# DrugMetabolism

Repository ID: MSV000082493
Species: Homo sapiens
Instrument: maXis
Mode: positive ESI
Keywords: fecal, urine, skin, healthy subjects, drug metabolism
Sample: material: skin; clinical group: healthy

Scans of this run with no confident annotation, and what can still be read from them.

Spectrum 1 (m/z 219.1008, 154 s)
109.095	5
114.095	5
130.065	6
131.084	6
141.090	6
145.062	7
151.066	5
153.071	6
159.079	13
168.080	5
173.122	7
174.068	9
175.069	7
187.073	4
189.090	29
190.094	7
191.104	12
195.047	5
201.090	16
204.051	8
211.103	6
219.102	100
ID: Ion formula C13H15O3+; adduct and structure open.

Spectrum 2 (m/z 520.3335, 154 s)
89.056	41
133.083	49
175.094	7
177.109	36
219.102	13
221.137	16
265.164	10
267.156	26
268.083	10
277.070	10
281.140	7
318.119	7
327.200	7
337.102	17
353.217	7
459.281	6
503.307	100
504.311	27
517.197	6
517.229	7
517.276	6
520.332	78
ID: Ion formula probably C22H50NO12+. A better scan would help confirm this.

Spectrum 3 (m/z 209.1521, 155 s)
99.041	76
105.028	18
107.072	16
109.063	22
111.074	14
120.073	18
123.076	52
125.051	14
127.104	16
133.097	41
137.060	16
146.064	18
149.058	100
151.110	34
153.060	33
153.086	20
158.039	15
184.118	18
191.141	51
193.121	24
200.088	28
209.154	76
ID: Ion formula probably C13H21O2+. A better scan would help confirm this.

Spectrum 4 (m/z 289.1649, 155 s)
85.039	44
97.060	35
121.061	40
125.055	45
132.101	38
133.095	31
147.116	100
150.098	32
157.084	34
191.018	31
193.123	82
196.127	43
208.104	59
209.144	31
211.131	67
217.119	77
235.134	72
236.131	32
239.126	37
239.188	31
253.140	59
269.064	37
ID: Neutral losses: 3 H2O to 235.134. By mass alone: 85.039 C3H5N2O+.

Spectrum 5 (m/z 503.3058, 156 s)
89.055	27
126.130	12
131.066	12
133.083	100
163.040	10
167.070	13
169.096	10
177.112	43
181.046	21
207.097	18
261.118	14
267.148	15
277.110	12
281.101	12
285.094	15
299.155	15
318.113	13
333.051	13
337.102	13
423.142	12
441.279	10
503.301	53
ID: Ion formula C22H47O12+; adduct and structure open. A better scan would help confirm this. Some main peaks are unassigned, so the spectrum may be mixed.

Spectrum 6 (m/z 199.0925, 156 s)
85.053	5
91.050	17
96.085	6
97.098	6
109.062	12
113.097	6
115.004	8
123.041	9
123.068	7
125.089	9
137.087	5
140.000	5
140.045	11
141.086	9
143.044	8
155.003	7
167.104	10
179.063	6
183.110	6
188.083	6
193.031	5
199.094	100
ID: No annotation.

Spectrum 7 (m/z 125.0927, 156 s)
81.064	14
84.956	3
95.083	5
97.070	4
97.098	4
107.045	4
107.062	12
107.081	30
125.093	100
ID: Ion formula probably C6H14NaO+. A better scan would help confirm this.

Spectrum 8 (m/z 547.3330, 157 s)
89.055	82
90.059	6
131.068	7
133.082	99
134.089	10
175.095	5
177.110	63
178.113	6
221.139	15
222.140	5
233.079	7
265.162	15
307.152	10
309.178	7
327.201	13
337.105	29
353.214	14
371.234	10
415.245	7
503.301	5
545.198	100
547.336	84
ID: Ion formula probably C24H51O13+. Some main peaks are unassigned, so the spectrum may be mixed.
